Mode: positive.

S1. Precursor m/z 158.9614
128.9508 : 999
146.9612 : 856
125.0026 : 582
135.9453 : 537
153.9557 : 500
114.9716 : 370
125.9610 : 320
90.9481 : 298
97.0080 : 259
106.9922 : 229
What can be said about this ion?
Reads as inorganic or metal-containing ion. Confidence 0.80. Retention time: 140 s.

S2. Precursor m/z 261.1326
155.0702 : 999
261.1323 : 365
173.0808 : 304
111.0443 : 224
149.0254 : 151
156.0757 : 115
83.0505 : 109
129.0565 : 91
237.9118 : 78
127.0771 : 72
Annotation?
Reads as magnesium adduct ion (MgC12H19N3O2+). Confidence 0.65. Retention time: 141 s.

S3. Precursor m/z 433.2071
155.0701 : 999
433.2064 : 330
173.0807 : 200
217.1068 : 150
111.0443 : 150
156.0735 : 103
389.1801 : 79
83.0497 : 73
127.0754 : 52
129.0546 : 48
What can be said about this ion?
[M+H]+ of C20H32O10; best candidate, uncertain: 1,4,7,14,17,20-hexaoxacyclohexacosane-8,13,21,26-tetrone, O=C1CCCCC(=O)OCCOCCOC(=O)CCCCC(=O)OCCOCCO1. Class: Carboxylic acids and derivatives. Confidence 0.67. Retention time: 141 s.
Fragment ions: 83.0497: C5H7O+ | 111.0443: C6H7O2+ | 127.0754: C7H11O2+ | 129.0546: C6H9O3+ | 155.0701: C8H11O3+ | 173.0807: C8H13O4+ | 217.1068: C10H17O5+ | 389.1801: C18H29O9+ (loss of C2H4O) | 433.2064: precursor
Ranked candidates for C20H32O10 [M+H]+: 1,4,7,14,17,20-hexaoxacyclohexacosane-8,13,21,26-tetrone, O=C1CCCCC(=O)OCCOCCOC(=O)CCCCC(=O)OCCOCCO1, p=67% | something else, p=33%

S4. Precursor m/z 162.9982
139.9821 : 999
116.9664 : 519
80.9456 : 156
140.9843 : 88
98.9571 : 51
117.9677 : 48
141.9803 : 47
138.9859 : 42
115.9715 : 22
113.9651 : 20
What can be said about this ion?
Reads as inorganic or metal-containing ion. Confidence 0.80. Retention time: 141 s.

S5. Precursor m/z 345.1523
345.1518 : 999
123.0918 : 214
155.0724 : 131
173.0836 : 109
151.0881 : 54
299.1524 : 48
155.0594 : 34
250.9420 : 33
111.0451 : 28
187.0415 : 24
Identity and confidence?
Best ion formula, uncertain: C16H25O8+. The call may need more than this one scan. Retention time: 142 s.

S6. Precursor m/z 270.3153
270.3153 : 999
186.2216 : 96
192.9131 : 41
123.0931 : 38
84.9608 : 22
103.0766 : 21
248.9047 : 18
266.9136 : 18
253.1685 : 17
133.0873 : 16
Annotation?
Best ion formula, uncertain: C18H40N+. A better scan would help confirm this. Retention time: 144 s.

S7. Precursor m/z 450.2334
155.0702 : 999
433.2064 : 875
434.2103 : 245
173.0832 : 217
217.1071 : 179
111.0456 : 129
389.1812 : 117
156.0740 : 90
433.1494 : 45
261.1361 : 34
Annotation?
[M+NH4]+ of C20H32O10, probably 1,4,7,14,17,20-hexaoxacyclohexacosane-8,13,21,26-tetrone, O=C1CCCCC(=O)OCCOCCOC(=O)CCCCC(=O)OCCOCCO1. Confidence 0.74. Retention time: 145 s.
Fragment ions: 111.0456: C6H7O2+ | 155.0702: C8H11O3+ | 173.0832: C8H13O4+ | 217.1071: C10H17O5+ | 389.1812: C18H29O9+ (loss of C2H7NO) | 433.2064: C20H33O10+ (loss of NH3)
Ranked candidates for C20H32O10 [M+NH4]+: 1,4,7,14,17,20-hexaoxacyclohexacosane-8,13,21,26-tetrone, O=C1CCCCC(=O)OCCOCCOC(=O)CCCCC(=O)OCCOCCO1, p=74% | something else, p=26%

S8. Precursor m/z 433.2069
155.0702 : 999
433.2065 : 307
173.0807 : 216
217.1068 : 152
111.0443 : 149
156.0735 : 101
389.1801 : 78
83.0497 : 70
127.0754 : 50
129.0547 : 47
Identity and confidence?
[M+H]+ of C20H32O10; best candidate, uncertain: 1,4,7,14,17,20-hexaoxacyclohexacosane-8,13,21,26-tetrone, O=C1CCCCC(=O)OCCOCCOC(=O)CCCCC(=O)OCCOCCO1. Class: Carboxylic acids and derivatives. Confidence 0.67. Retention time: 147 s.
Fragment ions: 83.0497: C5H7O+ | 111.0443: C6H7O2+ | 127.0754: C7H11O2+ | 129.0547: C6H9O3+ | 155.0702: C8H11O3+ | 173.0807: C8H13O4+ | 217.1068: C10H17O5+ | 389.1801: C18H29O9+ (loss of C2H4O) | 433.2065: precursor
Ranked candidates for C20H32O10 [M+H]+: 1,4,7,14,17,20-hexaoxacyclohexacosane-8,13,21,26-tetrone, O=C1CCCCC(=O)OCCOCCOC(=O)CCCCC(=O)OCCOCCO1, p=67% | something else, p=33%

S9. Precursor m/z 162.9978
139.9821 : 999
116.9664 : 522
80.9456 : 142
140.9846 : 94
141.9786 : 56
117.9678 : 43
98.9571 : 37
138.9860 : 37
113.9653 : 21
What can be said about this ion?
Reads as inorganic or metal-containing ion. Confidence 0.80. Retention time: 147 s.

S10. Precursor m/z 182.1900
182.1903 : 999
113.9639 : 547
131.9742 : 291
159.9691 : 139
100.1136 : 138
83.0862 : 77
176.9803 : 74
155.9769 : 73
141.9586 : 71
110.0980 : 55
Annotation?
Composition C12H24N+; not identified further. Retention time: 148 s.

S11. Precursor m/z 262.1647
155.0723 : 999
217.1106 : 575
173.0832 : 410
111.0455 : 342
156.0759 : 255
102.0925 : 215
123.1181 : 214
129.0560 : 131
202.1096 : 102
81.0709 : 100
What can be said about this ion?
Best ion formula, uncertain: C12H24NO5+. Confidence 0.60. Retention time: 148 s.
Fragment ions: 81.0709: C6H9+ (loss of C6H15NO5) | 111.0455: C6H7O2+ (loss of C6H17NO3) | 123.1181: C9H15+ (loss of C3H9NO5) | 129.0560: C6H9O3+ (loss of C6H15NO2) | 173.0832: C8H13O4+ (loss of C4H11NO) | 202.1096: C9H16NO4+ (loss of C3H8O) | 217.1106: C10H17O5+ (loss of C2H7N)

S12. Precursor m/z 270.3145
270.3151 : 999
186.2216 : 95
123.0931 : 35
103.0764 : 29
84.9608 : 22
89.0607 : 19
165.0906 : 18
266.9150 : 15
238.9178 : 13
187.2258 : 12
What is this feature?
Best ion formula, uncertain: C18H40N+. A better scan would help confirm this. Retention time: 149 s.

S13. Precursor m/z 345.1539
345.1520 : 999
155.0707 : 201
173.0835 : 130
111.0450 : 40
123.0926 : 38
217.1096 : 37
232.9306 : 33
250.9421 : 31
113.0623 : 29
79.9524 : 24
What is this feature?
Best ion formula, uncertain: C16H25O8+. Confidence 0.67. Retention time: 150 s.
Fragment ions: 111.0450: C6H7O2+ | 155.0707: C8H11O3+ (loss of C8H14O5) | 173.0835: C8H13O4+ (loss of C8H12O4) | 217.1096: C10H17O5+ (loss of C6H8O3) | 345.1520: precursor

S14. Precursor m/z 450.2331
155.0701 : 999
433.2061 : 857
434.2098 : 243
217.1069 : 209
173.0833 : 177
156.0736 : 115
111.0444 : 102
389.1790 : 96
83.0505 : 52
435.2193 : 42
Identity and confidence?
[M+NH4]+ of C20H32O10, probably 1,4,7,14,17,20-hexaoxacyclohexacosane-8,13,21,26-tetrone, O=C1CCCCC(=O)OCCOCCOC(=O)CCCCC(=O)OCCOCCO1. Class: Carboxylic acids and derivatives. Confidence 0.74. Retention time: 151 s.
Fragment ions: 83.0505: C5H7O+ | 111.0444: C6H7O2+ | 155.0701: C8H11O3+ | 173.0833: C8H13O4+ | 217.1069: C10H17O5+ | 389.1790: C18H29O9+ (loss of C2H7NO) | 433.2061: C20H33O10+ (loss of NH3)
Ranked candidates for C20H32O10 [M+NH4]+: 1,4,7,14,17,20-hexaoxacyclohexacosane-8,13,21,26-tetrone, O=C1CCCCC(=O)OCCOCCOC(=O)CCCCC(=O)OCCOCCO1, p=74% | something else, p=26%

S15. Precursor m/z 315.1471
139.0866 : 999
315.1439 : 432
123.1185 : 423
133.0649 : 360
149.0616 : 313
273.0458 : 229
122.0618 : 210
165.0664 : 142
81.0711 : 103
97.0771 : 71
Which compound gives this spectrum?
Low-mass fragments fit 123.1185 C9H15+, 97.0771 C5H9N2+, 81.0711 C6H9+. Tentative formulas, best first: C16H19N4O3+, score 0.19. Retention time: 152 s.

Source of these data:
Species: Homo sapiens
Instrument: Q Exactive
Study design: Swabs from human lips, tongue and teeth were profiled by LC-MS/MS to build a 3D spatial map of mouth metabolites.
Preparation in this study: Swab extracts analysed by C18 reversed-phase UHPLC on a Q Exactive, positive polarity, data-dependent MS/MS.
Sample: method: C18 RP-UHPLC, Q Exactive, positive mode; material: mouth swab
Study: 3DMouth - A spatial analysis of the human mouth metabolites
